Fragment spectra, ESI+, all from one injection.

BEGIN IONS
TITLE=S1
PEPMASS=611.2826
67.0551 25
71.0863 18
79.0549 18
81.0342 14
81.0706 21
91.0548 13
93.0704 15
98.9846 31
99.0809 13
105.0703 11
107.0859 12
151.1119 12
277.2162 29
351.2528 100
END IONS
The ion is C27H48O13P+. Confidence 0.98. CE 27.5.
Peaks:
277.2162 = C18H29O2+
151.1119 = C10H15O+
107.0859 = C8H11+
105.0703 = C8H9+
99.0809 = C6H11O+
98.9846 = H4O4P+
93.0704 = C7H9+
91.0548 = C7H7+
81.0706 = C6H9+
81.0342 = C5H5O+
79.0549 = C6H7+
71.0863 = C5H11+
67.0551 = C5H7+

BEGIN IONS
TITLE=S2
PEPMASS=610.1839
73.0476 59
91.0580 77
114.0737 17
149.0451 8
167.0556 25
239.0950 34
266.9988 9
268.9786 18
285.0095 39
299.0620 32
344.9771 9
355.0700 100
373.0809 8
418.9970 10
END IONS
Reads as siloxane background ion. Confidence 0.95. CE 27.5.

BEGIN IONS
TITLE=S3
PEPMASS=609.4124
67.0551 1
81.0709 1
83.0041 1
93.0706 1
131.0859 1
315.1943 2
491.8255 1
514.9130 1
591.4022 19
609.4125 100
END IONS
Ion formula probably C36H58NaO6+. Confidence 0.78. CE 27.5.
Peaks:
609.4125 = C36H58NaO6+ (precursor)
591.4022 = C36H56NaO5+ loss of H2O
315.1943 = C18H28NaO3+
131.0859 = C10H11+
93.0706 = C7H9+
81.0709 = C6H9+
67.0551 = C5H7+

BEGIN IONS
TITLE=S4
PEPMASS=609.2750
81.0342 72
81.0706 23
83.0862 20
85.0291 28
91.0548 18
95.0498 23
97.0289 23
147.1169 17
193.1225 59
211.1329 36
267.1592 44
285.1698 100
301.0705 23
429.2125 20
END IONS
C27H45O15+; most likely C27H44O15 as [M+H]+. No structure assigned. Confidence 0.86. CE 27.5.
Peaks:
429.2125 = C21H33O9+ loss of C6H12O6
285.1698 = C15H25O5+
267.1592 = C15H23O4+
211.1329 = C12H19O3+
193.1225 = C12H17O2+
147.1169 = C11H15+
97.0289 = C5H5O2+
95.0498 = C6H7O+
91.0548 = C7H7+
85.0291 = C4H5O2+
83.0862 = C6H11+
81.0706 = C6H9+
81.0342 = C5H5O+

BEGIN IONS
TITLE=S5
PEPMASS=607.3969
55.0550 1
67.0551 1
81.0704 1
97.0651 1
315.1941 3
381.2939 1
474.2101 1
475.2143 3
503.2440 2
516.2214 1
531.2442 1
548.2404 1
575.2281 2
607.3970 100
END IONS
Small ions: 97.0651 C6H9O+, 81.0704 C6H9+. Formula: undetermined. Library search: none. CE 27.5.

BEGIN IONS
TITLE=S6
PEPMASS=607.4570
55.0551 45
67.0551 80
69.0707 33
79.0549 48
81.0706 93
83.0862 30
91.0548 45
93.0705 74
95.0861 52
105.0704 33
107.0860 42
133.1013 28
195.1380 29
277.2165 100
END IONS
Small ions: 133.1013 C10H13+, 107.0860 C8H11+, 105.0704 C8H9+, 95.0861 C7H11+, 93.0705 C7H9+, 91.0548 C7H7+, 83.0862 C6H11+, 81.0706 C6H9+, 79.0549 C6H7+. Often a marker: 91.0548 (benzyl or tropylium); isomers are possible. Formula: undetermined. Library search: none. CE 27.5.

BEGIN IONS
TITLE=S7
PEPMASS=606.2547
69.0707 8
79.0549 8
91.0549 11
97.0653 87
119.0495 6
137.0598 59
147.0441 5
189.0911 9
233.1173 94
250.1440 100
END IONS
Ranked ion formulas (unconfirmed): C30H40NO12+, score 0.66. Under C30H40NO12+: fragments: 250.1440 C14H20NO3+, 233.1173 C14H17O3+, 189.0911 C12H13O2+, 147.0441 C9H7O2+, 137.0598 C8H9O2+, 119.0495 C8H7O+, 97.0653 C6H9O+, 91.0549 C7H7+, 79.0549 C6H7+, 69.0707 C5H9+. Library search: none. CE 27.5.

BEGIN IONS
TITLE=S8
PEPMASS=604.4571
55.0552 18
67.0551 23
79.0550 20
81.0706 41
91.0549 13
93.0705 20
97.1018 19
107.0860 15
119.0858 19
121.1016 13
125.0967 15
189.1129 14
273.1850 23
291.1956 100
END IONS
C36H62NO6+; most likely C36H58O6 as [M+NH4]+. No structure assigned. Confidence 0.81. CE 27.5.
Peaks:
291.1956 = C18H27O3+
273.1850 = C18H25O2+
189.1129 = C9H17O4+
125.0967 = C8H13O+
121.1016 = C9H13+
119.0858 = C9H11+
107.0860 = C8H11+
97.1018 = C7H13+
93.0705 = C7H9+
91.0549 = C7H7+
81.0706 = C6H9+
79.0550 = C6H7+
67.0551 = C5H7+
55.0552 = C4H7+

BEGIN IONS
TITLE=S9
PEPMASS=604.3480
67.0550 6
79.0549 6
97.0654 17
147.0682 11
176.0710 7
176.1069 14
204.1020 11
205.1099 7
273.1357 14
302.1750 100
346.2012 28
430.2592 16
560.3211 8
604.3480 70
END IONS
Small ions: 97.0654 C6H9O+, 79.0549 C6H7+. Formula: undetermined. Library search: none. CE 27.5.

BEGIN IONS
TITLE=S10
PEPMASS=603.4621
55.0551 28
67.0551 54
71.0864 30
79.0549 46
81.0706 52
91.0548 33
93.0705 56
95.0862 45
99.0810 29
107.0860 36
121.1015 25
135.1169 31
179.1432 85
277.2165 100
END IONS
Ion formula probably C37H63O6+. Confidence 0.74. CE 27.5.
Peaks:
277.2165 = C18H29O2+
179.1432 = C12H19O+
135.1169 = C10H15+
121.1015 = C9H13+
107.0860 = C8H11+
99.0810 = C6H11O+
95.0862 = C7H11+
93.0705 = C7H9+
91.0548 = C7H7+
81.0706 = C6H9+
79.0549 = C6H7+
71.0864 = C5H11+
67.0551 = C5H7+
55.0551 = C4H7+

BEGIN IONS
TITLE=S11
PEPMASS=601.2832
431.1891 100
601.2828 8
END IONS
Ranked ion formulas (unconfirmed): C27H46NaO13+, score 0.63. If right, neutral C27H46O13, [M+Na]+. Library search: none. CE 27.5.

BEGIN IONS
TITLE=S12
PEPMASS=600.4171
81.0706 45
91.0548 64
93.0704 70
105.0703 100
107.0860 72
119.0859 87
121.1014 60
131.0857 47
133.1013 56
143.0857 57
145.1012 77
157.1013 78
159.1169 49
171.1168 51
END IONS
Small ions: 171.1168 C13H15+, 159.1169 C12H15+, 157.1013 C12H13+, 145.1012 C11H13+, 143.0857 C11H11+, 133.1013 C10H13+, 131.0857 C10H11+, 121.1014 C9H13+, 119.0859 C9H11+, 107.0860 C8H11+, 105.0703 C8H9+, 93.0704 C7H9+, 91.0548 C7H7+, 81.0706 C6H9+. Often a marker: 91.0548 (benzyl or tropylium); isomers are possible. Ranked ion formulas (unconfirmed): C36H59NO4P+, score 0.15. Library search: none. CE 27.5.

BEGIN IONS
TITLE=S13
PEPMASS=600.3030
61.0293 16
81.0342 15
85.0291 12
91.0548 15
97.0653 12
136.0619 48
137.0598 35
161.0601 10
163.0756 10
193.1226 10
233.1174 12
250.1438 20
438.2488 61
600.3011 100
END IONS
Ion formula probably C29H46NO12+. Confidence 0.76. CE 27.5.
Peaks:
600.3011 = C29H46NO12+ (precursor)
438.2488 = C23H36NO7+ loss of C6H10O5
250.1438 = C14H20NO3+
233.1174 = C14H17O3+
193.1226 = C12H17O2+
163.0756 = C10H11O2+
161.0601 = C10H9O2+
137.0598 = C8H9O2+
97.0653 = C6H9O+
91.0548 = C7H7+
85.0291 = C4H5O2+
81.0342 = C5H5O+
61.0293 = C2H5O2+

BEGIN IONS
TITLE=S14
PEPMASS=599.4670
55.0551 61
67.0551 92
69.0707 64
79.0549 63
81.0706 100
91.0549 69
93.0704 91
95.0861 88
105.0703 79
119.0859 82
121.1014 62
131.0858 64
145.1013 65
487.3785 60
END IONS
Ion formula probably C38H63O5+. CE 27.5.
Peaks:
487.3785 = C31H51O4+ loss of C7H12O
145.1013 = C11H13+
131.0858 = C10H11+
121.1014 = C9H13+
119.0859 = C9H11+
105.0703 = C8H9+
95.0861 = C7H11+
93.0704 = C7H9+
91.0549 = C7H7+
81.0706 = C6H9+
79.0549 = C6H7+
69.0707 = C5H9+
67.0551 = C5H7+
55.0551 = C4H7+

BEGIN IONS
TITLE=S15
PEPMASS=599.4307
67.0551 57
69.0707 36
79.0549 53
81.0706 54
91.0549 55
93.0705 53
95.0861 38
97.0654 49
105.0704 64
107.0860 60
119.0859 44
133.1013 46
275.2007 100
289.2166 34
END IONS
Ranked ion formulas (unconfirmed): C37H59O6+, score 0.80. Under C37H59O6+: main product ions: 289.2166 C19H29O2+, 275.2007 C18H27O2+, 133.1013 C10H13+, 119.0859 C9H11+, 107.0860 C8H11+, 105.0704 C8H9+, 97.0654 C6H9O+, 95.0861 C7H11+, 93.0705 C7H9+, 91.0549 C7H7+, 81.0706 C6H9+, 79.0549 C6H7+, 69.0707 C5H9+, 67.0551 C5H7+. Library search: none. CE 27.5.

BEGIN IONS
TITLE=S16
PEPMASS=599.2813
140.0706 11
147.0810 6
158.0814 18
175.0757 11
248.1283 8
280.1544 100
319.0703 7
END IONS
Small ions: 158.0814 C7H12NO3+, 140.0706 C7H10NO2+. Ranked ion formulas (unconfirmed): C28H43N2O12+, score 0.29. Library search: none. CE 27.5.

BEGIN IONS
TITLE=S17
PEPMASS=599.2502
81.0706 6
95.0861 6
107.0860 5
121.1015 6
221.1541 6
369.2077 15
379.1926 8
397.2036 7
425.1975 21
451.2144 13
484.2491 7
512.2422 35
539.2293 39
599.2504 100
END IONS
Losses from the precursor: C2H4O2 to 539.2293. Ranked ion formulas (unconfirmed): C33H35N4O7+, score 0.51. If right, neutral C33H34N4O7, [M+H]+. Under C33H35N4O7+: assigned ions: 539.2293 C31H31N4O5+, 484.2491 C31H34NO4+, 397.2036 C25H25N4O+, 221.1541 C14H21O2+, 121.1015 C9H13+, 107.0860 C8H11+, 95.0861 C7H11+, 81.0706 C6H9+. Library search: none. CE 27.5.

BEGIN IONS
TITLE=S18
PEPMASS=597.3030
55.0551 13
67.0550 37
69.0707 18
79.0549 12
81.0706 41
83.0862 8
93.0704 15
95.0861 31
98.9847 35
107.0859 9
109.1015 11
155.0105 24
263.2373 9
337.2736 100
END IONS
The ion is C27H50O12P+. Confidence 0.99. CE 27.5.
Peaks:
263.2373 = C18H31O+
155.0105 = C3H8O5P+
109.1015 = C8H13+
107.0859 = C8H11+
98.9847 = H4O4P+
95.0861 = C7H11+
93.0704 = C7H9+
83.0862 = C6H11+
81.0706 = C6H9+
79.0549 = C6H7+
69.0707 = C5H9+
67.0550 = C5H7+
55.0551 = C4H7+

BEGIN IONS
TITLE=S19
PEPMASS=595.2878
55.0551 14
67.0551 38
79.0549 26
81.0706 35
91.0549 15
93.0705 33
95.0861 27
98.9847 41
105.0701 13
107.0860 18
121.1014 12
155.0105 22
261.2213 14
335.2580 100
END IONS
Tentatively the lipid LPI 18:3 (C27H47O12P, [M+H]+). Confidence 0.64. CE 27.5.
Peaks:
335.2580 = C21H35O3+
261.2213 = C18H29O+
155.0105 = C3H8O5P+
121.1014 = C9H13+
107.0860 = C8H11+
105.0701 = C8H9+
98.9847 = H4O4P+
95.0861 = C7H11+
93.0705 = C7H9+
91.0549 = C7H7+
81.0706 = C6H9+
79.0549 = C6H7+
67.0551 = C5H7+
55.0551 = C4H7+

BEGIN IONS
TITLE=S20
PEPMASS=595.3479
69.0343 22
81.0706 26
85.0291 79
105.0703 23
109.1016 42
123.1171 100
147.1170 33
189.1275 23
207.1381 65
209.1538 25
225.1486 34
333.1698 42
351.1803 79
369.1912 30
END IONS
Ion formula probably C32H51O10+. Confidence 0.82. CE 27.5.
Peaks:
369.1912 = C19H29O7+
351.1803 = C19H27O6+
333.1698 = C19H25O5+
225.1486 = C13H21O3+
209.1538 = C13H21O2+
207.1381 = C13H19O2+
189.1275 = C13H17O+
147.1170 = C11H15+
123.1171 = C9H15+
109.1016 = C8H13+
105.0703 = C8H9+
85.0291 = C4H5O2+
81.0706 = C6H9+
69.0343 = C4H5O+

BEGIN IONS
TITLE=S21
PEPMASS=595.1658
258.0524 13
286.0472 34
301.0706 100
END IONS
The ion is C27H31O15+. CE 27.5.

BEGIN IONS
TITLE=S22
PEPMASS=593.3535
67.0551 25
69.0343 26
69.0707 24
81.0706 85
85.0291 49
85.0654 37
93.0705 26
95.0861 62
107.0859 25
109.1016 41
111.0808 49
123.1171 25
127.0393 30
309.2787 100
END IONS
C29H53O12+; most likely C29H52O12 as [M+H]+. No structure assigned. Confidence 0.77. CE 27.5.
Peaks:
127.0393 = C6H7O3+
123.1171 = C9H15+
111.0808 = C7H11O+
109.1016 = C8H13+
107.0859 = C8H11+
95.0861 = C7H11+
93.0705 = C7H9+
85.0654 = C5H9O+
85.0291 = C4H5O2+
81.0706 = C6H9+
69.0707 = C5H9+
69.0343 = C4H5O+
67.0551 = C5H7+

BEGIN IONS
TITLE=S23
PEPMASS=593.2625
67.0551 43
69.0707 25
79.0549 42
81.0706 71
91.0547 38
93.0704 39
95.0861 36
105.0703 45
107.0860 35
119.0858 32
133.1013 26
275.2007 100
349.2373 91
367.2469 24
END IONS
Ranked ion formulas (unconfirmed): C27H45O12S+, score 0.85. Under C27H45O12S+: fragment formulas: 367.2469 C25H35S+, 349.2373 C21H33O4+, 275.2007 C18H27O2+, 133.1013 C10H13+, 119.0858 C9H11+, 107.0860 C8H11+, 105.0703 C8H9+, 95.0861 C7H11+, 93.0704 C7H9+, 91.0547 C7H7+, 81.0706 C6H9+, 79.0549 C6H7+, 69.0707 C5H9+, 67.0551 C5H7+. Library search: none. CE 27.5.

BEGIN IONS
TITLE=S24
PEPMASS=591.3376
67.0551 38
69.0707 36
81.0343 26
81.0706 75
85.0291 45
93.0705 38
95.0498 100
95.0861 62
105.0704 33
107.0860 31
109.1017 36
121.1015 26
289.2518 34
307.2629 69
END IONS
Small ions: 121.1015 C9H13+, 109.1017 C8H13+, 107.0860 C8H11+, 105.0704 C8H9+, 95.0861 C7H11+, 95.0498 C6H7O+, 93.0705 C7H9+, 85.0291 C4H5O2+, 81.0706 C6H9+. Formula: undetermined. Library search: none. CE 27.5.

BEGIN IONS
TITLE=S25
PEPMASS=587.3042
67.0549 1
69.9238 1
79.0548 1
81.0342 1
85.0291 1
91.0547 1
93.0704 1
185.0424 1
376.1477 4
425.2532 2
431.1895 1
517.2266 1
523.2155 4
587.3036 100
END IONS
Ion formula probably C27H48NaO12+. Confidence 0.59. CE 27.5.
Peaks:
587.3036 = C27H48NaO12+ (precursor)
517.2266 = C22H38NaO12+ loss of C5H10
431.1895 = C18H32NaO10+ loss of C9H16O2
425.2532 = C21H38NaO7+ loss of C6H10O5
185.0424 = C6H10NaO5+
93.0704 = C7H9+
91.0547 = C7H7+
85.0291 = C4H5O2+
81.0342 = C5H5O+
79.0548 = C6H7+
67.0549 = C5H7+
Structure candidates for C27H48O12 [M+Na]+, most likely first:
Dendronobiloside a, CC(C)C1CCC2(C)C(COC3OC(CO)C(O)C(O)C3O)CCC2C1COC1OC(CO)C(O)C(O)C1O 31%
not listed 69%

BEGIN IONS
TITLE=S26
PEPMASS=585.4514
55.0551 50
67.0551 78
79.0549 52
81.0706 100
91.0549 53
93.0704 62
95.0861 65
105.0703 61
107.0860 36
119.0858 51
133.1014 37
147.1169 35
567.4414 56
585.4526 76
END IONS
Ion formula probably C37H61O5+. CE 27.5.
Peaks:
585.4526 = C37H61O5+ (precursor)
567.4414 = C37H59O4+ loss of H2O
147.1169 = C11H15+
133.1014 = C10H13+
119.0858 = C9H11+
107.0860 = C8H11+
105.0703 = C8H9+
95.0861 = C7H11+
93.0704 = C7H9+
91.0549 = C7H7+
81.0706 = C6H9+
79.0549 = C6H7+
67.0551 = C5H7+
55.0551 = C4H7+

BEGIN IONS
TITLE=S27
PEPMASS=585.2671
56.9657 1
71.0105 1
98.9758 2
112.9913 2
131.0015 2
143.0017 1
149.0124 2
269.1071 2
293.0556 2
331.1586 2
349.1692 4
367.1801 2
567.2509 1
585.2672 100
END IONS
Formula: undetermined. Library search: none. CE 27.5.

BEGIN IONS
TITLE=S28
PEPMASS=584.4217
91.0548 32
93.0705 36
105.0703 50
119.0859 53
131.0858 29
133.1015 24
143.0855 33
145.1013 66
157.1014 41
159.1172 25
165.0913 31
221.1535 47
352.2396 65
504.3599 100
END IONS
Small ions: 159.1172 C12H15+, 157.1014 C12H13+, 145.1013 C11H13+, 143.0855 C11H11+, 133.1015 C10H13+, 131.0858 C10H11+, 119.0859 C9H11+, 105.0703 C8H9+, 93.0705 C7H9+, 91.0548 C7H7+. Often a marker: 91.0548 (benzyl or tropylium); isomers are possible. Formula: undetermined. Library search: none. CE 27.5.

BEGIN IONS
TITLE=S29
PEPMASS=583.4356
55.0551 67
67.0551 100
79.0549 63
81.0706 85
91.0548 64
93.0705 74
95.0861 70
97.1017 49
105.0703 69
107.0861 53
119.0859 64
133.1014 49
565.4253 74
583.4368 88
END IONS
Ion formula probably C37H59O5+. CE 27.5.
Peaks:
583.4368 = C37H59O5+ (precursor)
565.4253 = C37H57O4+ loss of H2O
133.1014 = C10H13+
119.0859 = C9H11+
107.0861 = C8H11+
105.0703 = C8H9+
97.1017 = C7H13+
95.0861 = C7H11+
93.0705 = C7H9+
91.0548 = C7H7+
81.0706 = C6H9+
79.0549 = C6H7+
67.0551 = C5H7+
55.0551 = C4H7+

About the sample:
Species named by the depositors: Boehmeria nivea
Acquired on: Q Exactive
Data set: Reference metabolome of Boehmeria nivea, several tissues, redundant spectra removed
